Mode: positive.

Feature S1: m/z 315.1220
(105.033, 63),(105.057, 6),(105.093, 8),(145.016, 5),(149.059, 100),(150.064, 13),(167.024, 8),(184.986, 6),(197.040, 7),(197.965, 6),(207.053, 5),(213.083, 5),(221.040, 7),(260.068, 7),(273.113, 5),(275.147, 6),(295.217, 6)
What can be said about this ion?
[M+H]+ of C18H18O5; best candidate, uncertain: Diethylene glycol dibenzoate, O=C(OCCOCCOC(=O)c1ccccc1)c1ccccc1. A better scan would help confirm this. Retention 3 s.
Possible structures for C18H18O5 [M+H]+ (probability): 0.68 Diethylene glycol dibenzoate, O=C(OCCOCCOC(=O)c1ccccc1)c1ccccc1 | 0.32 something else

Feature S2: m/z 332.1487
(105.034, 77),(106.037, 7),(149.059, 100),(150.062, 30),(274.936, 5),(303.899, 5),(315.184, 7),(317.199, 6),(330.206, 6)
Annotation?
C18H18O5, seen as [M+NH4]+; assigned to Diethylene glycol dibenzoate, O=C(OCCOCCOC(=O)c1ccccc1)c1ccccc1. A better scan would help confirm this. Retention 9 s.
Possible structures for C18H18O5 [M+NH4]+ (probability): 0.91 Diethylene glycol dibenzoate, O=C(OCCOCCOC(=O)c1ccccc1)c1ccccc1 | 0.09 something else

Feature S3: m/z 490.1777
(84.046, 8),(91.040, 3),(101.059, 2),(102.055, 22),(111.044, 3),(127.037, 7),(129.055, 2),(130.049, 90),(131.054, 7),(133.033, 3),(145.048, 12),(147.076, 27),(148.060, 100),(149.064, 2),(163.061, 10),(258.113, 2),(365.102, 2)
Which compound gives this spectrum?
Probably not a sample metabolite as such: magnesium adduct ion, MgC17H30N4O11+. Retention 22 s.

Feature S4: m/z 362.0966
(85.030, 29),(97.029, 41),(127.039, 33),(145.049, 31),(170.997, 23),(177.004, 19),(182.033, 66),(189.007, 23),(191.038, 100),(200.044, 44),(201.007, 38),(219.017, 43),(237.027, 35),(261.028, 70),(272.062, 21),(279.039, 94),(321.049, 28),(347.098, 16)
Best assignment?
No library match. No confident formula. Losses from the precursor: C6H10O5 to 200.044, C6H12O6 to 182.033. Small ions: 97.029 C5H5O2+. Retention 23 s.

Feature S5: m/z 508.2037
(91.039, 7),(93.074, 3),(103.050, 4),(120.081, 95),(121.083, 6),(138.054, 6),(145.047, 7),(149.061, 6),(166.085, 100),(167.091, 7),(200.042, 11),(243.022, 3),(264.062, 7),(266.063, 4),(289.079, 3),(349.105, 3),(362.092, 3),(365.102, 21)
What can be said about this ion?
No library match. No confident formula. Small ions: 120.081 C8H10N+, 91.039 C3H7O3+. Retention 30 s.

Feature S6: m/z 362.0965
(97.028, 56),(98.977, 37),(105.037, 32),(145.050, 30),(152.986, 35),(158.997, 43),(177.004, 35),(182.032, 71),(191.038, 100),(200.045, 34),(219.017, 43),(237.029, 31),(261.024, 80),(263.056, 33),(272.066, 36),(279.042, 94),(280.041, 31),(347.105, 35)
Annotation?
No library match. No confident formula. Losses from the precursor: C6H10O5 to 200.045, C6H12O6 to 182.032. Retention 52 s.

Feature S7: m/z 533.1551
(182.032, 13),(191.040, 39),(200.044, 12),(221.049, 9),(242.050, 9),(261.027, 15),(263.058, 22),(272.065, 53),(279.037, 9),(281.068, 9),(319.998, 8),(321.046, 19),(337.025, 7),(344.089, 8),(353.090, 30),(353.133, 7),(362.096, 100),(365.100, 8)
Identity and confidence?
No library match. Ranked ion formulas (unconfirmed): C20H29N4O11S+ 0.16. Losses from the precursor: C6H12O6 to 353.090. Retention 56 s.

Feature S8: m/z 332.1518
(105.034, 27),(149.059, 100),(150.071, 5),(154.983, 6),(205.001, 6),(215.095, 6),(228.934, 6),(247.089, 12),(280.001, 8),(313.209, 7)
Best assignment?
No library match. Ranked ion formulas (unconfirmed): C18H23ClN3O+ 0.37. Retention 61 s.

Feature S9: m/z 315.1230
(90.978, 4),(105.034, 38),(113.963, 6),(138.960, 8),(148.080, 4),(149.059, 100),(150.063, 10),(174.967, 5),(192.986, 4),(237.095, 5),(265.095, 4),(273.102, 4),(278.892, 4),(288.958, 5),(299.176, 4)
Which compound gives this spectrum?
[M+H]+ of C18H18O5, probably Diethylene glycol dibenzoate, O=C(OCCOCCOC(=O)c1ccccc1)c1ccccc1. A better scan would help confirm this. Retention 109 s.
Possible structures for C18H18O5 [M+H]+ (probability): 0.87 Diethylene glycol dibenzoate, O=C(OCCOCCOC(=O)c1ccccc1)c1ccccc1 | 0.13 something else

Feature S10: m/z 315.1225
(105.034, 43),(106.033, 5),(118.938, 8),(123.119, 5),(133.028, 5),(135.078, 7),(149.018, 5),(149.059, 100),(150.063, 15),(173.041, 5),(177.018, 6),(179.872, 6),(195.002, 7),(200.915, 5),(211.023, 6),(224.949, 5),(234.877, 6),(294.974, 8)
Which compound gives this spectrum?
The ion is C18H19O5+. A better scan would help confirm this. Retention 141 s.

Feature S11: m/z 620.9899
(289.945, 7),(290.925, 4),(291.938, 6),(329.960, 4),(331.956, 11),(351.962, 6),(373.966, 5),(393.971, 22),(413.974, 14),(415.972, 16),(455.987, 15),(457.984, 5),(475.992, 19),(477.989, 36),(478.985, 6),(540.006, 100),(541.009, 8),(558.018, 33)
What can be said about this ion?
Likely inorganic or metal-containing ion. Retention 187 s.

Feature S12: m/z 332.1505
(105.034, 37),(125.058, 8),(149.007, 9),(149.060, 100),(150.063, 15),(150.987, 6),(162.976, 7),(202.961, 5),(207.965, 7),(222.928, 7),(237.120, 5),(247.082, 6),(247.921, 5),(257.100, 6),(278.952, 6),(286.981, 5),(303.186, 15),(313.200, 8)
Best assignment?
[M+NH4]+ of C18H18O5, probably Diethylene glycol dibenzoate, O=C(OCCOCCOC(=O)c1ccccc1)c1ccccc1. Likely class: Benzene and substituted derivatives. A better scan would help confirm this. Retention 203 s.
Possible structures for C18H18O5 [M+NH4]+ (probability): 0.85 Diethylene glycol dibenzoate, O=C(OCCOCCOC(=O)c1ccccc1)c1ccccc1 | 0.15 something else

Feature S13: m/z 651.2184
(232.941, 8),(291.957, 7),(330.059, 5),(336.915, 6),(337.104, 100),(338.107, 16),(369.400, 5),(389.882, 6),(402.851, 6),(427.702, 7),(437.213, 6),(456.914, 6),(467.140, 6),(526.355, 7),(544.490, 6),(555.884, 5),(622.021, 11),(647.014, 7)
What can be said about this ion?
[2M+Na]+ of C18H18O5; a weak lead is Diethylene glycol dibenzoate, O=C(OCCOCCOC(=O)c1ccccc1)c1ccccc1 or something close to it. This ion alone may not settle the call. Retention 204 s.

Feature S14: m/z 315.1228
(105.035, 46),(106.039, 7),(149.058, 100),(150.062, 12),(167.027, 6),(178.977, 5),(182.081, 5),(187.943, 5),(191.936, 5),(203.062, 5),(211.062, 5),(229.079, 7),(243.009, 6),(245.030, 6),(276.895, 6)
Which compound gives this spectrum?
The ion is C18H19O5+. A better scan would help confirm this. Retention 206 s.

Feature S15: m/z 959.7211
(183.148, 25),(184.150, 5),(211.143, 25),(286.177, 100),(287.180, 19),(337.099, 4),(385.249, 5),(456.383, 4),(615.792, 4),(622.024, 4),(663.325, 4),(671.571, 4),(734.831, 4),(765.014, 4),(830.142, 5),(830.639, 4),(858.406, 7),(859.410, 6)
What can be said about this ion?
Peaks explained: 286.177 C11H29NO5P+, 211.143 C11H19N2O2+. Tentative composition C56H100N2O8P+. Retention 218 s.

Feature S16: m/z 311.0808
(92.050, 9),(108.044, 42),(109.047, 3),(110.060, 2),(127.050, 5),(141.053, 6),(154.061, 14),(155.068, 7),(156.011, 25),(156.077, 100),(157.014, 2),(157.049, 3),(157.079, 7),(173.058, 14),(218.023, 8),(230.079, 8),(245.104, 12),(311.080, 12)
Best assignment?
Fragment formulas: 245.104 C12H13N4O2+, 156.077 C6H10N3O2+, 156.011 C6H6NO2S+, 154.061 C6H8N3O2+, 108.044 C6H6NO+, 92.050 C6H6N+. [M+H]+ of C12H14N4O4S, probably Sulfadimethoxine, COc1cc(NS(=O)(=O)c2ccc(N)cc2)nc(OC)n1. Likely class: Benzene and substituted derivatives. Retention 231 s.
Possible structures for C12H14N4O4S [M+H]+ (probability): 0.78 Sulfadimethoxine, COc1cc(NS(=O)(=O)c2ccc(N)cc2)nc(OC)n1 | 0.09 sulphamoprine, COc1cc(OC)nc(NS(=O)(=O)c2ccc(N)cc2)n1 | 0.05 Sulfadoxine, COc1ncnc(NS(=O)(=O)c2ccc(N)cc2)c1OC | 0.08 something else

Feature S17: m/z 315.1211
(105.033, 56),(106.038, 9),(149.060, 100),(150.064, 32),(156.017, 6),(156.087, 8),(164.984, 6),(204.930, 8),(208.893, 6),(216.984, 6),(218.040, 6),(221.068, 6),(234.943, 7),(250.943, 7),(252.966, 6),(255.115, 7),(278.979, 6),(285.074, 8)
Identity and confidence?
[M+H]+ of C18H18O5; best candidate, uncertain: Diethylene glycol dibenzoate, O=C(OCCOCCOC(=O)c1ccccc1)c1ccccc1. A better scan would help confirm this. Retention 249 s.
Possible structures for C18H18O5 [M+H]+ (probability): 0.66 Diethylene glycol dibenzoate, O=C(OCCOCCOC(=O)c1ccccc1)c1ccccc1 | 0.34 something else

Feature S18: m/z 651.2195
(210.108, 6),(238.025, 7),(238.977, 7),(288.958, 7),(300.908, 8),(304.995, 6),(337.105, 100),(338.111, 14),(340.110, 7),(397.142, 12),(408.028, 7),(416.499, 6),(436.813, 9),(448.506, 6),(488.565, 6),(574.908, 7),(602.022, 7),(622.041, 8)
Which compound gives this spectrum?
Tentative composition C36H36NaO10+. Retention 255 s.

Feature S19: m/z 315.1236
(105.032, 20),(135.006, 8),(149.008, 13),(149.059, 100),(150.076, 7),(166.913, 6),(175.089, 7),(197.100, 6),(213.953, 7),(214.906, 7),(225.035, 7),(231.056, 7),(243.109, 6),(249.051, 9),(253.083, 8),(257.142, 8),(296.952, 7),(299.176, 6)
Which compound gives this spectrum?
[M+H]+ of C18H18O5, probably Diethylene glycol dibenzoate, O=C(OCCOCCOC(=O)c1ccccc1)c1ccccc1. A better scan would help confirm this. Retention 280 s.
Possible structures for C18H18O5 [M+H]+ (probability): 0.73 Diethylene glycol dibenzoate, O=C(OCCOCCOC(=O)c1ccccc1)c1ccccc1 | 0.27 something else

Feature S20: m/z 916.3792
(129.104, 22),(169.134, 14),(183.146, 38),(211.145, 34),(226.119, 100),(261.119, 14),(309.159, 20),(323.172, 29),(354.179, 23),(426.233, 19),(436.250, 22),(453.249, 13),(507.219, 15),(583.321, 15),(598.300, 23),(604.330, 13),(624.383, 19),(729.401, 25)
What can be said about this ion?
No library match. No confident formula. Small ions: 169.134 C9H17N2O+. Retention 301 s.

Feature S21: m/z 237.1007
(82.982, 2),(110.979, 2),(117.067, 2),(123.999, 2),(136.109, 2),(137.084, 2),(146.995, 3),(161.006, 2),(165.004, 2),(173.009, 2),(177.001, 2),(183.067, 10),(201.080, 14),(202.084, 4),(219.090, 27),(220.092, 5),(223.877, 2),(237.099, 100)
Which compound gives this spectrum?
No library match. No confident formula. Losses from the precursor: H2O to 219.090, 2 H2O to 201.080. Retention 309 s.

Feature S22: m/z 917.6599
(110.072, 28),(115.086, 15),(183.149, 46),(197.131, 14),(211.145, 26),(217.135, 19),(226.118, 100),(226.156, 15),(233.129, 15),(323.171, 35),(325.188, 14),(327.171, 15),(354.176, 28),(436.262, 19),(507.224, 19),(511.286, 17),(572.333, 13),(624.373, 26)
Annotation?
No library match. No confident formula. Retention 312 s.

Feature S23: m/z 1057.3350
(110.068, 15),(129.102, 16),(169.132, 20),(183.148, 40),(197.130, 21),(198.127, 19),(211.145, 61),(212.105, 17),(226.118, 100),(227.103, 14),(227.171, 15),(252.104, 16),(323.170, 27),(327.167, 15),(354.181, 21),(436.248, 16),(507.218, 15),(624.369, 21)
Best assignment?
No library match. No confident formula. Small ions: 129.102 C6H13N2O+. Retention 319 s.

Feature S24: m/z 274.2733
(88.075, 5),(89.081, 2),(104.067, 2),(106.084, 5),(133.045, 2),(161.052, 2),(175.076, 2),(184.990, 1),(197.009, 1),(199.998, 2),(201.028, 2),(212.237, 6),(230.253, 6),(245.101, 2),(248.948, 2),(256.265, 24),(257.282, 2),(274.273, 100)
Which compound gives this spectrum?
Peaks explained: 256.265 C16H34NO+, 212.237 C14H30N+, 88.075 C4H10NO+. C16H36NO2+; most likely C16H35NO2 as [M+H]+. No structure assigned. Retention 319 s.
Possible structures (probability): 0.28 Lauryldiethanolamine, CCCCCCCCCCCCN(CCO)CCO as [M+H]+ | 0.13 Palmitic acid, CCCCCCCCCCCCCCCC(=O)O as [M+NH4]+ | 0.59 something else

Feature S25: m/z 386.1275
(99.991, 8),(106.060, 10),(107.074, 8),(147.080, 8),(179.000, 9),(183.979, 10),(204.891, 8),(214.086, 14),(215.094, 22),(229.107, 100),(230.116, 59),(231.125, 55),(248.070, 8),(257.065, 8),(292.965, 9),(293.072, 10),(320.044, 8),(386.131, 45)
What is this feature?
Main product ions: 231.125 C12H15N4O+, 229.107 C12H13N4O+. C18H20N5O3S+; most likely C18H19N5O3S as [M+H]+. No structure assigned. Retention 322 s.

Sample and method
Species: Homo sapiens
Mass spectrometer: maXis
Run details: method: positive ESI, C18 RP-UPLC, maXis Impact, 5 uL injection; material: breast milk; extract: methanol-water (4:1); clinical group: healthy
